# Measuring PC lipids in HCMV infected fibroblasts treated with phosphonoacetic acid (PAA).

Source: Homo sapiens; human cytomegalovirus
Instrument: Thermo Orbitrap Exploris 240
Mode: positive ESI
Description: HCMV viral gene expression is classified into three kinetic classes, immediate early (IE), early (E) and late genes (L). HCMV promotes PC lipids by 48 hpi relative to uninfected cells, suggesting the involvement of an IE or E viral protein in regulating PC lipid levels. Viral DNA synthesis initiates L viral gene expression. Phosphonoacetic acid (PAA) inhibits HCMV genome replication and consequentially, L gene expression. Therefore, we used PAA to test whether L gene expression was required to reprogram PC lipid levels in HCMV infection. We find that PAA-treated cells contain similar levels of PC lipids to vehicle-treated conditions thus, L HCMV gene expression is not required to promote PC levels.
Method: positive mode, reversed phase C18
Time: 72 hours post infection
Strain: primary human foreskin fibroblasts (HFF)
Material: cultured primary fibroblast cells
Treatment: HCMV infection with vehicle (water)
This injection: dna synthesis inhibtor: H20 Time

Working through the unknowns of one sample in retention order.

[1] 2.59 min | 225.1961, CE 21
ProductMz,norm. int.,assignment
59.0447,2,
67.0295,3,C3H3N2+
90.0879,2,
97.1135,3,
100.1122,6,C6H14N+
102.1276,17,C6H16N+
131.0584,3,
203.0854,12,
214.8711,2,
225.1962,100,precursor
ID: Ion formula probably C13H25N2O+. (p = 0.72) The spectrum may be mixed.
Possible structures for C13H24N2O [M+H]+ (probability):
Dicyclohexylurea, O=C(NC1CCCCC1)NC1CCCCC1 (0.20)
something else (0.80)

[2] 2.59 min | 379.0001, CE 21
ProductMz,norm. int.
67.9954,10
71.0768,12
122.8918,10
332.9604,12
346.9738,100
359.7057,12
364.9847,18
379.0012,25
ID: Reads as inorganic or metal-containing ion. (p = 0.80)

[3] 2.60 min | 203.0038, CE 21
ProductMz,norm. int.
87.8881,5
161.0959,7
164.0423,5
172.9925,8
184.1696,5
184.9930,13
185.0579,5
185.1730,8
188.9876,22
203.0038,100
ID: Neutral losses: H2O to 184.9930, CH2O to 172.9925. The spectrum may be mixed.

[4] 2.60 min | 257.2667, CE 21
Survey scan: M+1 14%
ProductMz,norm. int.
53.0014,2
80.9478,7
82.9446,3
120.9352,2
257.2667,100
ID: Ion formula probably C16H34NO+. The selected precursor is its M+1 isotope peak.

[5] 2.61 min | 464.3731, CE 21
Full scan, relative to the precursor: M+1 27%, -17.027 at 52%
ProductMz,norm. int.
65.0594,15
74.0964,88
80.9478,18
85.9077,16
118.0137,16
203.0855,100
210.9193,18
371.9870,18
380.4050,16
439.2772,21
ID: Ion formula probably C28H50NO4+.

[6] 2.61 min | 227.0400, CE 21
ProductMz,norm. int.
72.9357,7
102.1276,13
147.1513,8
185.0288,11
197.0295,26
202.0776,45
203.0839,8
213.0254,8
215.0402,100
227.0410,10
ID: Neutral losses: CH2O to 197.0295, C2H2O to 185.0288.

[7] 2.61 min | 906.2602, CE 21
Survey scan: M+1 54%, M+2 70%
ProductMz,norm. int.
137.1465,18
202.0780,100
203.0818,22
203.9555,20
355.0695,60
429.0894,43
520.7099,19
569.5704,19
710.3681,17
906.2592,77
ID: Reads as siloxane background ion. A better scan would help confirm this. (p = 0.93)

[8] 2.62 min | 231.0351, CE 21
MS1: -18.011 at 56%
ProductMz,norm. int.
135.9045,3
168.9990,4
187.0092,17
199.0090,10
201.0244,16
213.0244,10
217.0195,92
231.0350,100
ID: Reads as metal adduct ion. (p = 0.51)

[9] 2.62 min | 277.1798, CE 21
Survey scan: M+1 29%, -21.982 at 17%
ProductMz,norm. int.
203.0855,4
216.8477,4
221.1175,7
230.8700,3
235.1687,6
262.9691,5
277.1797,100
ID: Ion formula probably C17H25O3+. A better scan would help confirm this.

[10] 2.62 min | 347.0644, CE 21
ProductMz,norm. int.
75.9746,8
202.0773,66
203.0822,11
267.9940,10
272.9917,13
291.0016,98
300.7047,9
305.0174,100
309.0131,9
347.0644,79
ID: Reads as metal adduct ion. (p = 0.51)

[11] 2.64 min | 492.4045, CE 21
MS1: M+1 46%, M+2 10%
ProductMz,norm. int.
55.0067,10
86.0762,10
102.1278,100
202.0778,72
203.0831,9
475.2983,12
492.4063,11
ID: Ion formula probably C30H54NO4+. A better scan would help confirm this.

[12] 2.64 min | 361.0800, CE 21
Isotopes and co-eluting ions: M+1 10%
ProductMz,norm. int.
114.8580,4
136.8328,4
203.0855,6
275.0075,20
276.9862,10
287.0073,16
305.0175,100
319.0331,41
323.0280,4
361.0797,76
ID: Reads as metal adduct ion. (p = 0.75)

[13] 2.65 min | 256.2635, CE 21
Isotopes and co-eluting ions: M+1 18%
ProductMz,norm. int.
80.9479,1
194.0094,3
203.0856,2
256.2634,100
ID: The ion is C16H34NO+. A better scan would help confirm this.

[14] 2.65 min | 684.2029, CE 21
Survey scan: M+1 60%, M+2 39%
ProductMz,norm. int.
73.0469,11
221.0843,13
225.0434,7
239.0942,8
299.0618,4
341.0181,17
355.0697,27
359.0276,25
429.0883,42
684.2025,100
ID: Reads as siloxane background ion. (p = 0.95)

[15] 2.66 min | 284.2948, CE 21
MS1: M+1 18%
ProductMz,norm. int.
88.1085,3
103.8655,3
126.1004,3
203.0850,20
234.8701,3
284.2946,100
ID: Ion formula probably C18H38NO+.

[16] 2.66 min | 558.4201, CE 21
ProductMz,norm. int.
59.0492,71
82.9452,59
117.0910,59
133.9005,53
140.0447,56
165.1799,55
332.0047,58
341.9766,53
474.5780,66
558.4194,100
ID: The ion is C27H60NO10+. A better scan would help confirm this. Much of the strong signal is not assigned to this ion. The spectrum may be mixed.

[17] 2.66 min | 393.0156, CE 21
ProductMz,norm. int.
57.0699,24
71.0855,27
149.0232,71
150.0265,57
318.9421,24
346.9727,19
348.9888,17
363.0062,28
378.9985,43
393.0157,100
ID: Neutral losses: CH2O to 363.0062, C2H6O to 346.9727.

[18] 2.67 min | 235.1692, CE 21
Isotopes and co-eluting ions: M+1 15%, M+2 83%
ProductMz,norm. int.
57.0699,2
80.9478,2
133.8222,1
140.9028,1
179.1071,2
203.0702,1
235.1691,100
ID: Ion formula probably C15H23O2+.

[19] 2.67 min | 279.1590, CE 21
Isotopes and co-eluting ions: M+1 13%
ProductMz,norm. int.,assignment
57.0699,13,C4H9+
149.0235,100,C8H5O3+
153.1437,9,
167.0343,30,C8H7O4+
202.1754,10,
203.0851,61,
203.2366,10,
251.0698,13,
274.8241,8,
279.1589,14,precursor
ID: Ion C16H23O4+, likely [M+H]+ of C16H22O4; structure open. A better scan would help confirm this. (p = 0.93).
Possible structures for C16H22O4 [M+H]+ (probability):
Dibutyl phthalate, CCCCOC(=O)c1ccccc1C(=O)OCCCC (0.30)
Diisobutyl phthalate, CC(C)COC(=O)c1ccccc1C(=O)OCC(C)C (0.14)
something else (0.56)

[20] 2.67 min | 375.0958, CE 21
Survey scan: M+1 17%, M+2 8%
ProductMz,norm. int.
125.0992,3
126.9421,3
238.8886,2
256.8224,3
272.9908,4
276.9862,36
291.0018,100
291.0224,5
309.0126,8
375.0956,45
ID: Tentative formulas, best first: C20H24BrO2+ (58% of fragment height).

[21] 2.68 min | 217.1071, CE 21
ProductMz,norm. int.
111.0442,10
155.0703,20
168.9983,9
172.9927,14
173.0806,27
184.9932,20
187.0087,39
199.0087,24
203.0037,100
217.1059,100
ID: Ion formula probably C10H17O5+. This spectrum alone may not be enough to confirm it. The spectrum may be mixed.

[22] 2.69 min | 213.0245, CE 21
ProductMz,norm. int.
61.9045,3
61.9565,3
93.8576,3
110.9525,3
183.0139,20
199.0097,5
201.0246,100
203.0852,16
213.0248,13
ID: Neutral losses: CH2O to 183.0139. Tentative formulas, best first: C6H13O4S2+ (60% of fragment height).

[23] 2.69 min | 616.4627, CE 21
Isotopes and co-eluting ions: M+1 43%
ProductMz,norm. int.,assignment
106.9400,13,
117.0912,29,C6H13O2+
203.0850,84,C16H11+
208.0420,14,
225.1104,13,
278.7384,14,
297.2559,13,
326.6506,13,
557.1565,16,
616.4609,100,precursor
ID: [M+NH4]+ of C30H62O11; probably PPG (10), CC(O)COC(C)COC(C)COC(C)COC(C)COC(C)COC(C)COC(C)COC(C)COC(C)CO or a near isomer. A better scan would help confirm this. (p = 0.76).
Possible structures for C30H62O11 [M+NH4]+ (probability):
PPG (10), CC(O)COC(C)COC(C)COC(C)COC(C)COC(C)COC(C)COC(C)COC(C)COC(C)CO (0.38)
something else (0.62)

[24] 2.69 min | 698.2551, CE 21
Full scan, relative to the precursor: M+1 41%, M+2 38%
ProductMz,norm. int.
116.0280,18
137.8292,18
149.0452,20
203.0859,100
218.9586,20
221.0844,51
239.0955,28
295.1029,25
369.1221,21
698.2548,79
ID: Reads as siloxane background ion. A better scan would help confirm this. (p = 0.93)

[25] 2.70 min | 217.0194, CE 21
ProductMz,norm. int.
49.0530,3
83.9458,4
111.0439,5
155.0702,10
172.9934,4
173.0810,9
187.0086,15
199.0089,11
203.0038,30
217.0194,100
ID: Neutral losses: H2O to 199.0089, CH2O to 187.0086. Tentative formulas, best first: C8H10ClN2OS+ (55% of fragment height); C7H10N2O2PS+ (63% of fragment height). Top candidate: [M+H]+ of C8H9ClN2OS. If C8H10ClN2OS+: fragment formulas: 203.0038 C7H8ClN2OS+, 199.0089 C8H8ClN2S+, 187.0086 C7H8ClN2S+, 172.9934 C6H6ClN2S+.

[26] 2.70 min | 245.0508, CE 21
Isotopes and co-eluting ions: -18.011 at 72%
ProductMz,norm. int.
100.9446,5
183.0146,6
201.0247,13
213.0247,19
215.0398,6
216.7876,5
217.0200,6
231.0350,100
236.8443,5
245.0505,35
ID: Neutral losses: CH4O to 213.0247. Tentative formulas, best first: C10H14ClN2OS+ (63% of fragment height). Top candidate: [M+H]+ of C10H13ClN2OS. If C10H14ClN2OS+: main product ions: 231.0350 C9H12ClN2OS+, 217.0200 C8H10ClN2OS+, 215.0398 C9H12ClN2S+, 213.0247 C9H10ClN2S+, 201.0247 C8H10ClN2S+.

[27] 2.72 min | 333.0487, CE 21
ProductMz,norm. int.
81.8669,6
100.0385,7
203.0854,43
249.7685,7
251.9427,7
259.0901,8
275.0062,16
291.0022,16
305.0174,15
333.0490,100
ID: Neutral losses: C2H4 to 305.0174, C3H6 to 291.0022.

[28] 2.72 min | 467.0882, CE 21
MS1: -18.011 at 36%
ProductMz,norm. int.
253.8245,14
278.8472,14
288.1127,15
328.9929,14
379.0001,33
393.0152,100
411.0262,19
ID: Neutral losses: C4H8 to 411.0262. Tentative formulas, best first: C21H20N2NaO7S+ (68% of fragment height).

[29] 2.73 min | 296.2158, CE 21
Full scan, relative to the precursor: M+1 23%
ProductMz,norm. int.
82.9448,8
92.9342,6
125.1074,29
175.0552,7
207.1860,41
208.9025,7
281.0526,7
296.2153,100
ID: Tentative formulas, best first: C16H30N3S+ (47% of fragment height).

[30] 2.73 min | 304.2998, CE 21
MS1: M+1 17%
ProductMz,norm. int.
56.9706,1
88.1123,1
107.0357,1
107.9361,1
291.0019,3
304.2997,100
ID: Ion formula probably C21H38N+.

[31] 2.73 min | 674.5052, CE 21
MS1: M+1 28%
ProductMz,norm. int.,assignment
103.0395,10,C4H7O3+
117.0911,28,C6H13O2+
175.1327,17,C9H19O3+
185.1092,9,
245.8819,9,
539.9473,11,
573.6860,9,
624.8230,9,
657.4781,19,C33H69O12+ loss of NH3
674.5037,100,precursor
ID: [M+NH4]+ of C33H68O12, probably PPG (11), CC(O)COC(C)COC(C)COC(C)COC(C)COC(C)COC(C)COC(C)COC(C)COC(C)COC(C)CO. A better scan would help confirm this. (p = 0.76).
Possible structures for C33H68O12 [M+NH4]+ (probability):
PPG (11), CC(O)COC(C)COC(C)COC(C)COC(C)COC(C)COC(C)COC(C)COC(C)COC(C)COC(C)CO (0.76)
something else (0.24)

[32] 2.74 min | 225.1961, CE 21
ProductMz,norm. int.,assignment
88.1119,2,C5H14N+
100.1120,7,C6H14N+
102.1277,13,C6H16N+
122.9434,2,
166.8606,2,
202.8418,2,
207.8957,2,
208.8875,2,
225.1961,100,precursor
ID: Ion C13H25N2O+, likely [M+H]+ of C13H24N2O; structure open. (p = 0.80) The spectrum may be mixed.

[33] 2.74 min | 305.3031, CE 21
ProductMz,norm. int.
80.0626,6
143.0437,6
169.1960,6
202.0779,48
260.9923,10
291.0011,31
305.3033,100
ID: The ion is C21H38N+. The selected precursor is its M+1 isotope peak. The spectrum may be mixed.

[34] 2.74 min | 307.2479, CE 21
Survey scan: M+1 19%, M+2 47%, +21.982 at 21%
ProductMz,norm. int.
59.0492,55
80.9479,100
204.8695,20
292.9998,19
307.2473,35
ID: The ion is C16H35O5+. A better scan would help confirm this. Much of the strong signal is not assigned to this ion.
